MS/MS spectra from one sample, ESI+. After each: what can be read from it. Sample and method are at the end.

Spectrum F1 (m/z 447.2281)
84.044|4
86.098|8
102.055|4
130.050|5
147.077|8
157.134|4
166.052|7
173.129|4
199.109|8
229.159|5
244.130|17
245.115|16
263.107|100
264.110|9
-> Probably not a sample metabolite as such: magnesium adduct ion, MgC15H36N4O8Na+. Confidence 0.65. Observed at 1.5 min.

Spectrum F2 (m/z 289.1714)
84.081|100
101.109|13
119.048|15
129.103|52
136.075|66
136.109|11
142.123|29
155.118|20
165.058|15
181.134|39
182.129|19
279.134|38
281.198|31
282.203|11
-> Fragments with one fitting formula: 155.118 C8H15N2O+, 142.123 C8H16NO+, 129.103 C6H13N2O+, 84.081 C5H10N+. Commonly read as 84.081 (lysine or pipecolate immonium), though other structures fit. Formula: undetermined. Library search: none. Observed at 1.6 min.

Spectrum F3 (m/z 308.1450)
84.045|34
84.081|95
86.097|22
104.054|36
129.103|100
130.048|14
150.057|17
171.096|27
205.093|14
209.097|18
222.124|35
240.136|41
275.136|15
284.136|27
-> Fragments with one fitting formula: 129.103 C6H13N2O+, 86.097 C5H12N+, 84.081 C5H10N+, 84.045 C4H6NO+. Commonly read as 86.097 (leucine or isoleucine immonium), 84.081 (lysine or pipecolate immonium), 84.045 (glutamate or glutamine fragment), though other structures fit. Formula: undetermined. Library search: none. Observed at 1.6 min.

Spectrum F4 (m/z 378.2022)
91.054|6 <C7H7+>
102.056|2
116.071|71 <C5H10NO2+>
117.074|3
118.081|2
119.050|7 <C8H7O+>
120.055|2
136.076|100 <C8H10NO+>
137.081|8
215.141|4
235.145|81 <C13H19N2O2+ loss of C6H9NO3>
236.149|8
263.140|37 <C14H19N2O3+ loss of C5H9NO2>
264.142|4
-> [M+H]+ of C19H27N3O5; a weak lead is Tyr-Val-Pro, CC(C)C(NC(=O)C(N)Cc1ccc(O)cc1)C(=O)N1CCCC1C(=O)O or something close to it. Class: Carboxylic acids and derivatives. Confidence 0.70. Observed at 1.6 min.
Chance of each structure for C19H27N3O5 [M+H]+: Tyr-Val-Pro, CC(C)C(NC(=O)C(N)Cc1ccc(O)cc1)C(=O)N1CCCC1C(=O)O (0.70) | Val-Tyr-Pro, CC(C)C(N)C(=O)NC(Cc1ccc(O)cc1)C(=O)N1CCCC1C(=O)O (0.12) | something else (0.18)

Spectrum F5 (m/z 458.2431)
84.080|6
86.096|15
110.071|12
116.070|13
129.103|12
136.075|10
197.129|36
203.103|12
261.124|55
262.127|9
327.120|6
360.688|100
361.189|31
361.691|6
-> Fragments with one fitting formula: 116.070 C5H10NO2+, 86.096 C5H12N+. Commonly read as 86.096 (leucine or isoleucine immonium), though other structures fit. Formula: undetermined. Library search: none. Observed at 1.6 min.

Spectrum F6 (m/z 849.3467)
203.103|22
217.085|9 <C13H13O3+>
231.098|16
244.095|12 <C10H10N7O+>
245.077|25
262.101|6 <C7H14N6O5+•>
328.113|6
346.125|26
374.116|6
447.171|7
475.167|11
588.248|17
716.305|15 <C28H50N3O18+ loss of C5H3N5>
849.346|100 <precursor>
-> Ion C33H53N8O18+, likely [M+H]+ of C33H52N8O18; structure open. Class: Carboxylic acids and derivatives. Confidence 0.81. Observed at 1.7 min.

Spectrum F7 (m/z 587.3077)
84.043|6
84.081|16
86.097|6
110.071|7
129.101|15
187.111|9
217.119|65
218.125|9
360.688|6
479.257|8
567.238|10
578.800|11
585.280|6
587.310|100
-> Fragments with one fitting formula: 110.071 C5H8N3+, 86.097 C5H12N+, 84.081 C5H10N+. Commonly read as 84.081 (lysine or pipecolate immonium), though other structures fit. Formula: undetermined. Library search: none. Observed at 1.7 min.

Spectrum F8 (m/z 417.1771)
125.071|38 <C6H9N2O+>
132.081|21 <C9H10N+>
144.081|26 <C10H10N+>
159.093|61 <C10H11N2+>
183.149|13 <C10H19N2O+>
197.129|23 <C10H17N2O2+>
219.110|15 <C7H15N4O4+ loss of C13H10O2>
256.145|64 <C15H18N3O+ loss of C5H7NO5>
284.139|56 <C16H18N3O2+ loss of C4H7NO4>
303.099|30 <C15H15N2O5+ loss of C5H10N2O>
316.190|46 <C17H24N4O2+•>
320.126|51
415.255|46
417.179|100 <precursor>
-> Likely O=C(O)CC(NC(=O)C(Cc1c[nH]c2ccccc12)NC(=O)C1CCCN1)C(=O)O or a close isomer (C20H24N4O6, [M+H]+). Confidence 0.78. Observed at 1.7 min.
Chance of each structure for C20H24N4O6 [M+H]+: O=C(O)CC(NC(=O)C(Cc1c[nH]c2ccccc12)NC(=O)C1CCCN1)C(=O)O (0.78) | something else (0.22)

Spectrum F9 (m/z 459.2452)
84.044|7 <C4H6NO+>
86.096|11 <C5H12N+>
102.057|6
116.069|12
129.102|7 <C6H13N2O+>
203.104|7 <C8H15N2O4+>
215.139|13 <C10H19N2O3+>
217.118|100 <C9H17N2O4+>
218.121|7
245.115|6 <C10H17N2O5+>
341.260|7
360.690|67
361.189|27 <C18H25N4O4+ loss of C2H10O4>
361.698|9
-> Ion C20H35N4O8+, likely [M+H]+ of C20H34N4O8; structure open. Confidence 0.76. Observed at 1.8 min.
Chance of each structure for C20H34N4O8 [M+H]+: CCC(C)C(NC(=O)C(N)CCC(=O)O)C(=O)N1CCCC1C(=O)NC(C(=O)O)C(C)O (in silico) (0.09) | CC(C)CC(NC(=O)C(N)CCC(=O)O)C(=O)N1CCCC1C(=O)NC(C(=O)O)C(C)O (in silico) (0.03) | something else (0.88)

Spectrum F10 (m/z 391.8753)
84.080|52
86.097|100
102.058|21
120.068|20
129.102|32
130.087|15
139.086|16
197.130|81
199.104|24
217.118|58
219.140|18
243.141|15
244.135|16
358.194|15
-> Fragments with one fitting formula: 86.097 C5H12N+, 84.080 C5H10N+. Commonly read as 86.097 (leucine or isoleucine immonium), 84.080 (lysine or pipecolate immonium), though other structures fit. Formula: undetermined. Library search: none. Observed at 1.8 min.

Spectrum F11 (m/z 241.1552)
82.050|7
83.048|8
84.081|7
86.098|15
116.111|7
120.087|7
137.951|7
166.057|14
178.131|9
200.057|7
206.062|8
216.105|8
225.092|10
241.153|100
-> Ion formula probably C12H21N2O3+. Observed at 1.8 min.

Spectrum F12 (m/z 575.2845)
120.081|9 <C8H10N+>
125.071|7 <C6H9N2O+>
181.098|10 <C9H13N2O2+>
183.147|9
245.094|7 <C13H13N2O3+>
245.128|7 <C14H17N2O2+>
294.185|11 <C20H24NO+>
331.162|11 <C13H23N4O6+>
358.176|10 <C19H24N3O4+>
422.242|7
428.215|11 <C18H30N5O7+ loss of C9H9NO>
511.281|10
573.279|7
575.284|100
-> [M+H]+ of C27H38N6O8; a weak lead is NC(=O)CCC(NC(=O)C1CCCN1C(=O)C1CCCN1C(=O)C(N)Cc1ccccc1)C(=O)NC(CO)C(=O)O or something close to it. Class: Polypeptides. A better scan would help confirm this. Confidence 0.69. Observed at 1.8 min.
Chance of each structure for C27H38N6O8 [M+H]+: NC(=O)CCC(NC(=O)C1CCCN1C(=O)C1CCCN1C(=O)C(N)Cc1ccccc1)C(=O)NC(CO)C(=O)O (0.69) | something else (0.31)

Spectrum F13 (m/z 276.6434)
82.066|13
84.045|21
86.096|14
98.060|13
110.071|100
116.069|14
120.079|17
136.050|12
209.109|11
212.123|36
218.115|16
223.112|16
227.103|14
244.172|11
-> Formula: undetermined. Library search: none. Observed at 1.8 min.

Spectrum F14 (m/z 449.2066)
86.096|10 <C5H12N+>
104.053|99 <C4H10NS+>
116.071|54 <C5H10NO2+>
130.087|33 <C6H12NO2+>
157.096|8
175.108|24 <C7H15N2O3+>
185.092|62 <C8H13N2O3+>
203.103|67 <C8H15N2O4+>
233.108|8 <C16H13N2+>
247.111|100 <C10H19N2O3S+>
248.115|16
316.134|81 <C13H22N3O4S+ loss of C5H11NO3>
334.143|18 <C13H24N3O5S+ loss of C5H9NO2>
449.208|11 <precursor>
-> Likely CSCCC(NC(=O)C(NC(=O)C(N)C(C)O)C(C)O)C(=O)N1CCCC1C(=O)O or a close isomer (C18H32N4O7S, [M+H]+). Class: Carboxylic acids and derivatives. Confidence 0.78. Observed at 1.8 min.
Chance of each structure for C18H32N4O7S [M+H]+: CSCCC(NC(=O)C(NC(=O)C(N)C(C)O)C(C)O)C(=O)N1CCCC1C(=O)O (0.78) | something else (0.22)

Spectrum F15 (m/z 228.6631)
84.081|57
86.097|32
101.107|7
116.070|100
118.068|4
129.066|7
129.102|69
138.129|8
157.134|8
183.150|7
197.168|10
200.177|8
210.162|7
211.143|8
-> Formula: undetermined. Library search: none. Observed at 1.8 min.

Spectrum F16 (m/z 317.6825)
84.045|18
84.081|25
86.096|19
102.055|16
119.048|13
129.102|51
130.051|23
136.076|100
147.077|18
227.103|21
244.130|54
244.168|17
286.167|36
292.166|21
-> Fragments with one fitting formula: 102.055 C4H8NO2+, 86.096 C5H12N+, 84.081 C5H10N+, 84.045 C4H6NO+. Commonly read as 86.096 (leucine or isoleucine immonium), 84.081 (lysine or pipecolate immonium), 84.045 (glutamate or glutamine fragment), though other structures fit. Formula: undetermined. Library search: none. Observed at 1.8 min.

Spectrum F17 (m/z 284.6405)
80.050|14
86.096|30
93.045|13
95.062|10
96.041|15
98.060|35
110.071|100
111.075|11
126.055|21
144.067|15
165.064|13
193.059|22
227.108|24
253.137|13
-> Fragments with one fitting formula: 80.050 C5H6N+. Formula: undetermined. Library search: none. Observed at 1.9 min.

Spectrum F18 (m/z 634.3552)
86.097|14 <C5H12N+>
129.102|25 <C6H13N2O+>
147.075|12
187.072|11
227.104|10
244.129|89 <C10H18N3O4+>
245.133|12
292.166|10 <C15H22N3O3+>
300.156|22
344.184|28
391.234|23
399.227|22 <C23H31N2O4+>
528.265|10
634.355|100 <precursor>
-> Ion formula probably C30H48N7O8+. Confidence 0.52. Observed at 1.9 min.
Chance of each structure for C30H47N7O8 [M+H]+: CC(C)C(NC(=O)C(CCCCN)NC(=O)C(N)Cc1ccc(O)cc1)C(=O)N1CCCC1C(=O)NC(CCC(N)=O)C(=O)O (in silico) (0.13) | something else (0.87)

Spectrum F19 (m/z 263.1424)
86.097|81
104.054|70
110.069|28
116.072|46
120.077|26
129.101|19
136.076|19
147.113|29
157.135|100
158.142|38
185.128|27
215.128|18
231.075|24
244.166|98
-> Fragments with one fitting formula: 157.135 C8H17N2O+, 147.113 C6H15N2O2+, 86.097 C5H12N+. Commonly read as 86.097 (leucine or isoleucine immonium), though other structures fit. Formula: undetermined. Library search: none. Observed at 1.9 min.

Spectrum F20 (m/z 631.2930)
84.081|20 <C5H10N+>
86.098|20
129.103|41 <C6H13N2O+>
136.075|25 <C8H10NO+>
147.076|30 <C5H11N2O3+>
227.104|21
244.129|100 <C10H18N3O4+>
300.156|20 <C13H22N3O5+>
344.184|78
391.235|20
399.215|18
431.212|23
528.269|20 <C23H38N5O9+ loss of C3H5NO3>
631.293|31 <precursor>
-> Ion formula probably C26H43N6O12+. Confidence 0.68. Observed at 1.9 min.

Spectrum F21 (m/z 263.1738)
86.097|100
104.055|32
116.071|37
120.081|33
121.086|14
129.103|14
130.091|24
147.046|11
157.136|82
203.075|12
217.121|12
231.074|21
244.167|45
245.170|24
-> Fragments with one fitting formula: 129.103 C6H13N2O+, 120.081 C8H10N+, 116.071 C5H10NO2+, 86.097 C5H12N+. Commonly read as 120.081 (phenylalanine immonium), 86.097 (leucine or isoleucine immonium), though other structures fit. Formula: undetermined. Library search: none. Observed at 1.9 min.

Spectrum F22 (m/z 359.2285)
84.044|14 <C4H6NO+>
84.081|31 <C5H10N+>
86.096|40 <C5H12N+>
110.071|57 <C5H8N3+>
116.071|100 <C5H10NO2+>
129.102|47 <C6H13N2O+>
166.061|10 <C7H8N3O2+ loss of C9H23NO3>
171.113|8 <C8H15N2O2+ loss of C8H16N2O3>
176.118|14 <C10H14N3+ loss of C6H17NO5>
189.124|9 <C8H17N2O3+ loss of C8H14N2O2>
251.150|9
289.159|36
303.157|14
355.159|8
-> Ion C16H31N4O5+, likely [M+H]+ of C16H30N4O5; structure open. A better scan would help confirm this. Confidence 0.82. Observed at 1.9 min.

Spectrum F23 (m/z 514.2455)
86.099|6
88.042|3
116.075|3
140.081|9 <C6H10N3O+>
167.084|11
168.087|3
169.135|4 <C9H17N2O+>
175.121|4
244.138|3 <C12H22NO2S+>
255.146|8 <C11H19N4O3+>
360.688|5
421.718|3
500.252|3
514.244|100 <precursor>
-> Ion C21H36N7O6S+, likely [M+H]+ of C21H35N7O6S; structure open. A better scan would help confirm this. Confidence 0.73. Observed at 2.0 min.

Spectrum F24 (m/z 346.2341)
84.082|6
86.097|100 <C5H12N+>
87.098|6
116.070|18 <C5H10NO2+>
141.104|5
199.183|100
200.139|5 <C9H18N3O2+ loss of C7H14O3>
200.185|6
201.121|6
205.101|11
215.140|10 <C10H19N2O3+ loss of C6H13NO2>
227.177|45 <C12H23N2O2+ loss of C4H9NO3>
233.151|11 <C10H21N2O4+ loss of C6H11NO>
247.129|10 <C10H19N2O5+ loss of C6H13N>
-> Ion formula probably C16H32N3O5+. A better scan would help confirm this. Confidence 0.89. Observed at 2.0 min.
Chance of each structure for C16H31N3O5 [M+H]+: Ile-Ile-Thr, CCC(C)C(N)C(=O)NC(C(=O)NC(C(=O)O)C(C)O)C(C)CC (0.11) | Leu-Ile-Thr, CCC(C)C(NC(=O)C(N)CC(C)C)C(=O)NC(C(=O)O)C(C)O (0.05) | Leu-Leu-Thr, CC(C)CC(N)C(=O)NC(CC(C)C)C(=O)NC(C(=O)O)C(C)O (0.05) | CCC(C)C(N)C(=O)NC(C(=O)NC(CCO)C(=O)O)C(C)CC (in silico) (0.03) | something else (0.76)

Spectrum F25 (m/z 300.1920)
86.096|100 <C5H12N+>
110.069|14
116.071|100 <C5H10NO2+ loss of C9H16N2O2>
123.007|8
129.097|12
144.077|11 <C5H10N3O2+ loss of C9H16O2>
157.102|10 <C12H13+ loss of C2H13N3O4>
157.135|72
158.137|11
185.126|13
186.133|23
197.129|48 <C10H17N2O2+ loss of C4H9NO2>
198.134|15
225.125|17
-> Ion formula probably C14H26N3O4+. Confidence 0.60. Observed at 2.0 min.
Chance of each structure for C14H25N3O4 [M+H]+: Leu-Ala-Pro, CC(C)CC(N)C(=O)NC(C)C(=O)N1CCCC1C(=O)O (0.18) | Ala-Ile-Pro, CCC(C)C(NC(=O)C(C)N)C(=O)N1CCCC1C(=O)O (0.12) | Ile-Ala-Pro, CCC(C)C(N)C(=O)NC(C)C(=O)N1CCCC1C(=O)O (0.10) | Ala-Leu-Pro, CC(C)CC(NC(=O)C(C)N)C(=O)N1CCCC1C(=O)O (0.07) | something else (0.53)

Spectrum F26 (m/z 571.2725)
185.056|11
187.108|100 <C8H15N2O3+>
188.111|7
201.121|4
240.100|5
244.131|3
268.094|16
286.105|18
339.165|4
357.178|6 <C15H25N4O6+>
367.162|27
368.162|4
385.173|15 <C16H25N4O7+ loss of C8H14N2O3>
386.176|3
-> Ion C24H39N6O10+, likely [M+H]+ of C24H38N6O10; structure open. Confidence 0.81. Observed at 2.0 min.

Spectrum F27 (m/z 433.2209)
84.045|6 <C4H6NO+>
86.095|7
120.079|23
121.088|3 <C8H11N+•>
158.089|4
175.120|6
186.092|5 <C12H12NO+>
201.123|13 <C9H17N2O3+>
205.124|4
223.104|5 <C6H15N4O5+>
229.117|14
231.113|7 <C13H15N2O2+>
318.163|5 <C11H22N6O5+•>
433.221|100 <precursor>
-> Ion C20H29N6O5+, likely [M+H]+ of C20H28N6O5; structure open. Confidence 0.75. Observed at 2.0 min.
Chance of each structure for C20H28N6O5 [M+H]+: PyroGlu-Phe-Arg, NC(N)=NCCCC(NC(=O)C(Cc1ccccc1)NC(=O)C1CCC(=O)N1)C(=O)O (0.38) | NCCC(NC(=O)CNC(=O)C(Cc1ccccc1)NC(=O)C1CCC(=O)N1)C(N)=O (in silico) (0.03) | something else (0.59)

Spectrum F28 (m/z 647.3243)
173.093|16
215.144|30 <C15H19O+>
229.117|21 <C8H15N5O3+•>
235.097|16
243.136|80
244.136|32
274.101|18 <C5H16N5O8+>
314.171|53 <C14H24N3O5+>
334.162|24 <C13H24N3O7+>
413.243|49 <C24H33N2O4+>
414.252|16 <C24H34N2O4+•>
542.281|50 <C24H40N5O9+ loss of C3H7NO3>
644.333|24
647.326|100 <precursor>
-> Ion C27H47N6O12+, likely [M+H]+ of C27H46N6O12; structure open. A better scan would help confirm this. Confidence 0.92. Observed at 2.0 min.

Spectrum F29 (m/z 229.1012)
84.044|3
84.080|3
104.054|4
116.070|7 <C5H10NO2+ loss of C5H7NS>
116.098|3
125.071|64 <C6H9N2O+ loss of C4H8OS>
126.074|3
129.105|4
153.067|6 <C7H9N2O2+ loss of C3H8S>
153.103|24
181.098|100 <C9H13N2O2+ loss of CH4S>
182.103|11
212.039|7
229.102|54 <precursor>
-> [M+H]+ of C10H16N2O2S; a weak lead is cyclo(methionylpropyl), CSCCC1NC(=O)C2CCCN2C1=O or something close to it. Confidence 0.57. Observed at 2.0 min.
Chance of each structure for C10H16N2O2S [M+H]+: cyclo(methionylpropyl), CSCCC1NC(=O)C2CCCN2C1=O (0.57) | something else (0.43)

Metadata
Source: Escherichia coli
Instrument: maXis 4G
Preparation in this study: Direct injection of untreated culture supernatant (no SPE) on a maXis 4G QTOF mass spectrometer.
Run details: setting: American Gut bloom isolates; material: culture supernatant; extract: untreated, no SPE; method: direct injection, maXis 4G
Title: AMG Bloom Attack untreated supernatant
Tags: bloom, bacteria, cultures
Accession: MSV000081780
